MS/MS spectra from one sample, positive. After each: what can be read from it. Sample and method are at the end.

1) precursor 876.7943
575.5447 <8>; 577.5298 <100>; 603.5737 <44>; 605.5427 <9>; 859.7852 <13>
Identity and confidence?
Best ion formula, uncertain: C55H106NO6+. A better scan would help confirm this. Elutes at 4155 s.

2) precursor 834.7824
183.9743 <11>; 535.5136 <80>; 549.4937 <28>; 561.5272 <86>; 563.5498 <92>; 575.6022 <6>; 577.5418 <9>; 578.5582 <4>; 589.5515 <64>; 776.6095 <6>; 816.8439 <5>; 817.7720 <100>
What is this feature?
Best ion formula, uncertain: C53H104NO5+. Elutes at 4180 s.

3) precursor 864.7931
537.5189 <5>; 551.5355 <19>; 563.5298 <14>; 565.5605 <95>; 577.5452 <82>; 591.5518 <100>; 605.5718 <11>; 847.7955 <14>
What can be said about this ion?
Best ion formula, uncertain: C54H106NO6+. A better scan would help confirm this. Elutes at 4175 s.

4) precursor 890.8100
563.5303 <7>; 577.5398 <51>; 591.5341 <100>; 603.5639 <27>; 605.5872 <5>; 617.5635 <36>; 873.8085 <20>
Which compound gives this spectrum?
Best ion formula, uncertain: C56H108NO6+. Elutes at 4165 s.

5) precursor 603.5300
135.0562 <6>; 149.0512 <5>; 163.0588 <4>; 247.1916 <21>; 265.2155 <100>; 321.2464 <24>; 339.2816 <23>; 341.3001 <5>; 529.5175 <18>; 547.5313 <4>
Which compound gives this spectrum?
Best ion formula, uncertain: C39H71O4+. Elutes at 4209 s.

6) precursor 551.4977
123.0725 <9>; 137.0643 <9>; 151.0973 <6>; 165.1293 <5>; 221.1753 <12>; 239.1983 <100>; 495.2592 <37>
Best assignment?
Best ion formula, uncertain: C35H67O4+. A better scan would help confirm this. Elutes at 4152 s.
Peaks:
  m/z 239.1983 C15H27O2+

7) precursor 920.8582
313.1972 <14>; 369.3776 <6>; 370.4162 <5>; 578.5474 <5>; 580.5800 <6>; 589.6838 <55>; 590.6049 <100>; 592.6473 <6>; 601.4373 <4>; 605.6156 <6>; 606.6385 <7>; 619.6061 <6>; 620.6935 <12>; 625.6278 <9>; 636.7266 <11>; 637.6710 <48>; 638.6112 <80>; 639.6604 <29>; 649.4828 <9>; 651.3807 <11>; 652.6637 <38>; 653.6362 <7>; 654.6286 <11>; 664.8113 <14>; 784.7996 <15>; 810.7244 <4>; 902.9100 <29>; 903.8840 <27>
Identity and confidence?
Composition C58H114NO6+; not identified further. Elutes at 4158 s.

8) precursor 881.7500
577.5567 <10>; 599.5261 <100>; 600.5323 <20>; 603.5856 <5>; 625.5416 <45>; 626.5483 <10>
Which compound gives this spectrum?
Composition C55H102NaO6+; not identified further. A better scan would help confirm this. Elutes at 4137 s.

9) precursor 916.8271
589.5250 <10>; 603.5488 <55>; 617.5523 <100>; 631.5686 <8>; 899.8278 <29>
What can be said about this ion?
Composition C58H110NO6+; not identified further. Likely class: Glycerolipids. A better scan would help confirm this. Elutes at 4164 s.
Peaks:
  m/z 603.5488 C36H75O6+

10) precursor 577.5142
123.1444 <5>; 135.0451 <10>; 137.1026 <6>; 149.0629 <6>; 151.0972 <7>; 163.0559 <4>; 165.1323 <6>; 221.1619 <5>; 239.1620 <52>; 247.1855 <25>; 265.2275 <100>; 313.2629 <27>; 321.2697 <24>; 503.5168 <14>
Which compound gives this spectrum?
Composition C37H69O4+; not identified further. A better scan would help confirm this. Elutes at 4156 s.

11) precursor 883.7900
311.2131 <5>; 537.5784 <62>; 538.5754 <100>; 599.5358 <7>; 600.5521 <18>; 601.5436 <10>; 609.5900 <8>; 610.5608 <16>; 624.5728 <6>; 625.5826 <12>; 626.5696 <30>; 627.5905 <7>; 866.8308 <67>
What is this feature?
Best ion formula, uncertain: C57H104NO5+. The selected precursor is its M+1 isotope peak. Elutes at 4156 s.

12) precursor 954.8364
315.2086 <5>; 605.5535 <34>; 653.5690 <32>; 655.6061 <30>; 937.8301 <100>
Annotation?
Best ion formula, uncertain: C61H110NO6+. The selected precursor is its M+2 isotope peak. Elutes at 4189 s.

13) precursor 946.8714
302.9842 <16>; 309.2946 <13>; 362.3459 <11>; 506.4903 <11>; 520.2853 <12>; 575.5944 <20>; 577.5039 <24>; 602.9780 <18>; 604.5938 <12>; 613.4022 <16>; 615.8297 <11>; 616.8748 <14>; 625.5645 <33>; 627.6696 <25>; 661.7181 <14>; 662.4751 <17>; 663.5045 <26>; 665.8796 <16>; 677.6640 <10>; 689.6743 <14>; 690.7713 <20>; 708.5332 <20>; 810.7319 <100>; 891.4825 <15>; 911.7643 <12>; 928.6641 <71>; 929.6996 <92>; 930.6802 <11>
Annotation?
Best ion formula, uncertain: C60H116NO6+. Elutes at 4142 s.

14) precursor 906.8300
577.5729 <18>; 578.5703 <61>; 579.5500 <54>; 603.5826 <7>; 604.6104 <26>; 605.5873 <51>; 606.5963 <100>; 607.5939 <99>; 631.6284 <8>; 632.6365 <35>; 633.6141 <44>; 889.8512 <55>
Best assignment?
Best ion formula, uncertain: C57H110NO6+. The selected precursor is its M+2 isotope peak. Elutes at 4204 s.

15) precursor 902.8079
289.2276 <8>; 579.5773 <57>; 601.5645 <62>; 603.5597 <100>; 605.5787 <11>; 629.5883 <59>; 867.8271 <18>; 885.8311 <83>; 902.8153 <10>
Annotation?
Composition C57H108NO6+; not identified further. A better scan would help confirm this. Elutes at 4188 s.

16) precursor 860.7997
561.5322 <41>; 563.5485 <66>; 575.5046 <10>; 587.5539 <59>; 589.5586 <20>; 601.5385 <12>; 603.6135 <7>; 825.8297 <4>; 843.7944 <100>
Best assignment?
Best ion formula, uncertain: C55H106NO5+. A better scan would help confirm this. Elutes at 4198 s.
Peaks:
  m/z 843.7944 C55H105NO4+•
  m/z 601.5385 C39H71NO3+•
  m/z 587.5539 C36H75O5+

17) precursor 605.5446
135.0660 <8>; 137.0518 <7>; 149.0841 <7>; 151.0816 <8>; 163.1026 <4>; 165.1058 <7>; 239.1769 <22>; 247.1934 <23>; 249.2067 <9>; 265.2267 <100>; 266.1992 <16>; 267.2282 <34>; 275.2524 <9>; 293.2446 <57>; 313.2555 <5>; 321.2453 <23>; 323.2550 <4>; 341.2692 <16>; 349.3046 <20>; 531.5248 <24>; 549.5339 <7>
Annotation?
Best ion formula, uncertain: C39H73O4+. A better scan would help confirm this. Elutes at 4207 s.

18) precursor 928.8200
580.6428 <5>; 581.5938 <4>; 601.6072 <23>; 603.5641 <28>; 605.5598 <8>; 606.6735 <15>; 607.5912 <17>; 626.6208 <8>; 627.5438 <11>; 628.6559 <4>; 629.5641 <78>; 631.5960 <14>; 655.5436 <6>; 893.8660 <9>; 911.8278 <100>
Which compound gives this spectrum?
Best ion formula, uncertain: C59H108NO6+. The selected precursor is its M+2 isotope peak. Elutes at 4136 s.

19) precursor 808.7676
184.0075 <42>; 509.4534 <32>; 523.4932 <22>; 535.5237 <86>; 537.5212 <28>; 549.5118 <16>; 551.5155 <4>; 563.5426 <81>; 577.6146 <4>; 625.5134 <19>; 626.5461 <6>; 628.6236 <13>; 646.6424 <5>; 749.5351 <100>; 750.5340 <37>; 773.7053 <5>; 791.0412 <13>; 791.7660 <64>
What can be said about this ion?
Best ion formula, uncertain: C51H102NO5+. Much of the strong signal is not assigned to this ion. Elutes at 4190 s.

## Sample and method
Species: Homo sapiens
MS platform: LTQ Orbitrap Velos
Preparation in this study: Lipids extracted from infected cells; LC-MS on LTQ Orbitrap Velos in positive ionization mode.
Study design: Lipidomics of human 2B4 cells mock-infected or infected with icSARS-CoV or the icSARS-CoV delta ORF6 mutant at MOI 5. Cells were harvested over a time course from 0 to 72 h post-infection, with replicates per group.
Strain: 2B4
Material: cells
Time: 72 h post-infection
Treatment: mock infection
Method: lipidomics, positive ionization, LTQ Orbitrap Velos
Dose: MOI 5
Project: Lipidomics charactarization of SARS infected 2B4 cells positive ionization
Tags: proteomics
